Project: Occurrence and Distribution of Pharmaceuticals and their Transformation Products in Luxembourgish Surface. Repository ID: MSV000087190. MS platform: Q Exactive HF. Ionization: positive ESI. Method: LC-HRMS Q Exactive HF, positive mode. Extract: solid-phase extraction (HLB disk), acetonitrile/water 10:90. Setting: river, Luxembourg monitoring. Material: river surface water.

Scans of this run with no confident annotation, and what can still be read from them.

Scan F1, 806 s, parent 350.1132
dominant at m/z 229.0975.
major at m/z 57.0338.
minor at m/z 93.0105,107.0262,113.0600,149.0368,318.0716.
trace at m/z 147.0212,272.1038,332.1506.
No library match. No confident formula. Low-mass fragments fit 113.0600 C6H9O2+, 57.0338 C3H5O+.

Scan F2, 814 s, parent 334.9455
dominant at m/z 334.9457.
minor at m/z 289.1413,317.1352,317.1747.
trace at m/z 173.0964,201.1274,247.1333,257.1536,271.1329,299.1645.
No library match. No confident formula.

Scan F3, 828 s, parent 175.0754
dominant at m/z 175.0758 [C11H11O2+ (precursor)].
major at m/z 161.0103.
minor at m/z 131.0858 [C10H11+ (CO2 lost)],147.0808 [C10H11O+ (CO lost)].
trace at m/z 91.0545 [C7H7+ (C4H4O2 lost)],119.0858 [C9H11+ (C2O2 lost)],129.0702 [C10H9+ (CH2O2 lost)],133.1014,147.1170,157.0651 [C11H9O+ (H2O lost)].
Composition C11H11O2+; not identified further.

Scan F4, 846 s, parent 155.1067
dominant at m/z 108.9595,109.1014 [C8H13+ (CH2O2 lost)],155.1069 [C9H15O2+ (precursor)].
major at m/z 83.0494 [C5H7O+ (C4H8O lost)],106.9438,109.0650 [C7H9O+ (C2H6O lost)],122.9747,123.0442,127.0757 [C7H11O2+ (C2H4 lost)],137.0963 [C9H13O+ (H2O lost)].
C9H15O2+; most likely C9H14O2 as [M+H]+. No structure assigned.

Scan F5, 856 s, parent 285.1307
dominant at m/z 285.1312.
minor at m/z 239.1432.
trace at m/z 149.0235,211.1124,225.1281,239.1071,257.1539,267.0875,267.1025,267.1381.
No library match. No confident formula.

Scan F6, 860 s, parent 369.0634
dominant at m/z 57.0338 [C3H5O+].
major at m/z 93.0104 [C3H6ClO+],107.0260 [C4H8ClO+],113.0599 [C6H9O2+],149.0367 [C6H10ClO2+].
minor at m/z 77.0154 [C3H6Cl+].
trace at m/z 71.0494 [C4H7O+],85.0286 [C4H5O2+],147.0210 [C6H8ClO2+],351.1591.
[M+H]+ of C12H23Cl3O6; a weak lead is OC(CCl)COCC(COCC(O)CCl)OCC(O)CCl or something close to it.
Candidates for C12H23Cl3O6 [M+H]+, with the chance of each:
- 0.34 OC(CCl)COCC(COCC(O)CCl)OCC(O)CCl
- 0.66 not listed

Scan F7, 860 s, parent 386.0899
dominant at m/z 149.0367 [C6H10ClO2+].
major at m/z 57.0338 [C3H5O+],107.0260 [C4H8ClO+],113.0599 [C6H9O2+],207.0922.
minor at m/z 93.0104 [C3H6ClO+],221.1081,243.0591,285.0695.
trace at m/z 77.0155 [C3H6Cl+].
Tentative composition C12H27Cl3NO6+. Another ion of the same compound would help confirm this.

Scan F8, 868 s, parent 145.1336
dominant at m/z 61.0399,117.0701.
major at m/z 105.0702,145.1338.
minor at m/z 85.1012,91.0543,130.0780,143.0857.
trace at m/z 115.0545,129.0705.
C7H17N2O+; most likely C7H16N2O as [M+H]+. No structure assigned.

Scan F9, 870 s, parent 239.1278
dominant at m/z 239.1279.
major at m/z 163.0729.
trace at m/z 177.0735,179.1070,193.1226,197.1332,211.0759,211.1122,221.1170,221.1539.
Composition C13H19O4+; not identified further.

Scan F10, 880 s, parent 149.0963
dominant at m/z 149.0964 [C10H13O+ (precursor)].
major at m/z 121.0287.
minor at m/z 93.0701 [C7H9+ (C3H4O lost)],105.0338 [C7H5O+ (C3H8 lost)],107.0857 [C8H11+ (C2H2O lost)],121.0650 [C8H9O+ (C2H4 lost)],121.1015 [C9H13+ (CO lost)].
trace at m/z 65.0388 [C5H5+ (C5H8O lost)],91.0545 [C7H7+ (C3H6O lost)],131.0858 [C10H11+ (H2O lost)].
Composition C10H13O+; not identified further.

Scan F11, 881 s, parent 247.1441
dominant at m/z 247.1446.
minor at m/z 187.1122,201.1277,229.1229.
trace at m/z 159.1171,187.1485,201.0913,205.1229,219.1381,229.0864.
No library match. No confident formula. Low-mass fragments fit 159.1171 C12H15+.

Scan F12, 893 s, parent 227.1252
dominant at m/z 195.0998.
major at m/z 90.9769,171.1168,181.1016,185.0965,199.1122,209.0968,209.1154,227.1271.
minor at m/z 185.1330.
Tentative composition C10H20NaO4+. This spectrum alone may not be enough to confirm it.

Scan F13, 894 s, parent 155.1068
dominant at m/z 108.9594.
major at m/z 83.0493 [C5H7O+ (C4H8O lost)],106.9438,109.0651 [C7H9O+ (C2H6O lost)],109.1015 [C8H13+ (CH2O2 lost)],113.0598 [C6H9O2+ (C3H6 lost)],122.9750,127.0758 [C7H11O2+ (C2H4 lost)].
minor at m/z 95.0494 [C6H7O+ (C3H8O lost)],111.0443 [C6H7O2+ (C3H8 lost)].
C9H15O2+; most likely C9H14O2 as [M+H]+. No structure assigned.

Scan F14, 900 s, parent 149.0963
dominant at m/z 149.0964 [C10H13O+ (precursor)].
major at m/z 121.0287.
minor at m/z 93.0702 [C7H9+ (C3H4O lost)],107.0858 [C8H11+ (C2H2O lost)],121.0650 [C8H9O+ (C2H4 lost)],121.1014 [C9H13+ (CO lost)],131.0858 [C10H11+ (H2O lost)].
trace at m/z 91.0545 [C7H7+ (C3H6O lost)],105.0338 [C7H5O+ (C3H8 lost)],105.0702 [C8H9+ (C2H4O lost)].
Composition C10H13O+; not identified further.

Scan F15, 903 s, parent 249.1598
dominant at m/z 165.0663 [C8H9N2O2+ (C6H12 lost)].
minor at m/z 104.0497 [C7H6N+ (C7H15NO2 lost)],231.1384,231.1747,249.1609 [C14H21N2O2+ (precursor)].
trace at m/z 148.0396 [C8H6NO2+ (C6H15N lost)],161.0964 [C11H13O+ (C3H8N2O lost)],189.1279 [C13H17O+ (CH4N2O lost)],203.1434,217.0324.
Tentative composition C14H21N2O2+.

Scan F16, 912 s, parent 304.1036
dominant at m/z 169.0559 [C8H11NOS+•].
major at m/z 209.0873 [C11H15NOS+•].
minor at m/z 125.0422 [C7H9S+ (C6H13NO3S lost)],127.0453,166.0689 [C9H12NS+ (C4H10O3S lost)],170.0637 [C8H12NOS+ (C5H10O2S lost)],196.0795 [C10H14NOS+ (C3H8O2S lost)].
trace at m/z 126.0500,167.0767,168.0483 [C8H10NOS+ (C5H12O2S lost)].
Tentative composition C13H22NO3S2+.
Candidates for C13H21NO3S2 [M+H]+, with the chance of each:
- 0.13 COCC(C)N(C(=O)CS(C)=O)c1c(C)csc1C (in silico)
- 0.87 not listed

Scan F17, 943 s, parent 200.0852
dominant at m/z 200.0856 [C8H14N3OS+ (precursor)].
minor at m/z 172.0906 [C7H14N3S+ (CO lost)].
trace at m/z 57.0701 [C4H9+ (C4H5N3OS lost)],74.0966 [C4H12N+ (C4H2N2OS lost)],75.0999,154.0422,158.1048,158.1543,172.1205,186.0244.
Tentatively Metribuzin-desamino, CSc1nnc(C(C)(C)C)c(=O)[nH]1 (C8H13N3OS, [M+H]+).
Candidates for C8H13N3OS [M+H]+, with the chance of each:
- 0.69 Metribuzin-desamino, CSc1nnc(C(C)(C)C)c(=O)[nH]1
- 0.10 6-pentyl-3-sulfanylidene-2H-1,2,4-triazin-5-one, CCCCCc1n[nH]c(=S)[nH]c1=O
- 0.21 not listed

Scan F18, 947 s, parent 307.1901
dominant at m/z 307.1892 [C18H27O4+ (precursor)].
major at m/z 289.1427.
minor at m/z 109.1015 [C8H13+ (C10H14O4 lost)],121.1014 [C9H13+ (C9H14O4 lost)],133.1016 [C10H13+ (C8H14O4 lost)],243.1747 [C17H23O+ (CH2O2 + H2O lost)],261.1487 [C16H21O3+ (C2H6O lost)],261.1853 [C17H25O2+ (CH2O2 lost)],271.1696 [C18H23O2+ (2 H2O lost)],289.1797 [C18H25O3+ (H2O lost)].
Composition C18H27O4+; not identified further.

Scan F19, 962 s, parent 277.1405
dominant at m/z 277.1419 [C14H22NaO4+ (precursor)].
trace at m/z 149.0964 [C10H13O+ (C4H9NaO3 lost)],189.1277 [C13H17O+ (CH5NaO3 lost)],213.1279,217.1221 [C14H17O2+ (H5NaO2 lost)],231.1383,231.1745,245.1171,259.1326,259.1691.
Composition C14H22NaO4+; not identified further. Another ion of the same compound would help confirm this.

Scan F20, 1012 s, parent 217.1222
dominant at m/z 155.0705.
major at m/z 157.1014 [C12H13+ (C2H4O2 lost)],171.1171 [C13H15+ (CH2O2 lost)],175.0757 [C11H11O2+ (C3H6 lost)],175.1121 [C12H15O+ (C2H2O lost)],189.1278 [C13H17O+ (CO lost)],199.1121 [C14H15O+ (H2O lost)],199.1485.
minor at m/z 159.1172 [C12H15+ (C2H2O2 lost)],161.0963 [C11H13O+ (C3H4O lost)].
Composition C14H17O2+; not identified further.

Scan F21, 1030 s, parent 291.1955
dominant at m/z 291.1950 [C18H27O3+ (precursor)].
major at m/z 151.0756 [C9H11O2+ (C9H16O lost)],207.1386 [C13H19O2+ (C5H8O lost)],273.1477,273.1849 [C18H25O2+ (H2O lost)].
minor at m/z 111.0806 [C7H11O+ (C11H16O2 lost)],189.1274 [C13H17O+ (C5H10O2 lost)],190.0500,245.1535 [C16H21O2+ (C2H6O lost)],259.1321.
Composition C18H27O3+; not identified further.

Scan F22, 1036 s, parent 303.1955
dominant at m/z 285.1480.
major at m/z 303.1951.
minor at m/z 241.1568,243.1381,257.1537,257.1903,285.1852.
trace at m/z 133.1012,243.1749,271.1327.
Composition C19H27O3+; not identified further.

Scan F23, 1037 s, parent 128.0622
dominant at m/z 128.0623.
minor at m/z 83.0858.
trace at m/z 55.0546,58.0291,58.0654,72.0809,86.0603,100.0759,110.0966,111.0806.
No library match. No confident formula.

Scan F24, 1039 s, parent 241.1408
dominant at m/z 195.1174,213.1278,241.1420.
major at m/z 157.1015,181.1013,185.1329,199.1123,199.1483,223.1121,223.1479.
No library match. No confident formula.

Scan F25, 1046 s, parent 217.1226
dominant at m/z 155.0705.
major at m/z 157.1015 [C12H13+ (C2H4O2 lost)],171.1170 [C13H15+ (CH2O2 lost)],189.1277 [C13H17O+ (CO lost)].
minor at m/z 117.0702 [C9H9+ (C5H8O2 lost)],147.0806 [C10H11O+ (C4H6O lost)],161.0965 [C11H13O+ (C3H4O lost)],173.1328 [C13H17+ (CO2 lost)],199.1123 [C14H15O+ (H2O lost)],199.1485.
Composition C14H17O2+; not identified further.

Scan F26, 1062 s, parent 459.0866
dominant at m/z 230.2482,427.0610 [C20H13ClFN4O4+ (CH4O lost)].
major at m/z 188.0384 [C7H8ClFN3+].
minor at m/z 120.0447 [C7H6NO+],138.0108,145.0399 [C8H5N2O+],246.0313,367.0395,383.0346 [C18H9ClFN4O3+ (C3H8O2 lost)].
trace at m/z 306.0677.
Best structure, with high confidence: fluoxastrobin, CON=C(C1=NOCCO1)c1ccccc1Oc1ncnc(Oc2ccccc2Cl)c1F (C21H16ClFN4O5, [M+H]+).
Candidates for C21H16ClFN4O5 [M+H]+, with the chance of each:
- 1.00 fluoxastrobin, CON=C(C1=NOCCO1)c1ccccc1Oc1ncnc(Oc2ccccc2Cl)c1F
- 0.00 not listed

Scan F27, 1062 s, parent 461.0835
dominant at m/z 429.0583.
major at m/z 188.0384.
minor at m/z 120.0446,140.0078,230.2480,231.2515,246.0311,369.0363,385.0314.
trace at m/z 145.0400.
Tentative composition C21H17ClFN4O5+. The selected precursor is its M+2 isotope peak.

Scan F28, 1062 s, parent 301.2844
dominant at m/z 240.2324 [C15H30NO+ (C2H7NO lost)].
minor at m/z 283.1715.
trace at m/z 95.0858,147.1171,241.1588,255.1745,255.2100,283.1342,283.2054,301.2846 [C17H37N2O2+ (precursor)].
C17H37N2O2+; most likely C17H36N2O2 as [M+H]+. No structure assigned.
Candidates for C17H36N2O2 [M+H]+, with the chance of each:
- 0.49 lauramidopropyl dimethylamine oxide, CCCCCCCCCCCC(=O)NCCC[N+](C)(C)[O-]
- 0.51 not listed

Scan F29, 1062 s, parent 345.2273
dominant at m/z 111.0443 [C6H7O2+],327.1949.
major at m/z 95.0857 [C7H11+],115.0755 [C6H11O2+],135.1173 [C10H15+],143.0706 [C7H11O3+],285.1869,299.2014,313.1807,327.1587.
Tentative composition C18H33O6+.

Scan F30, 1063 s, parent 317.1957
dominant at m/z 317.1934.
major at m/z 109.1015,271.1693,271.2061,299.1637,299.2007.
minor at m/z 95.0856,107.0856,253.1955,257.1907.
Tentative composition C16H29O6+. This spectrum alone may not be enough to confirm it.
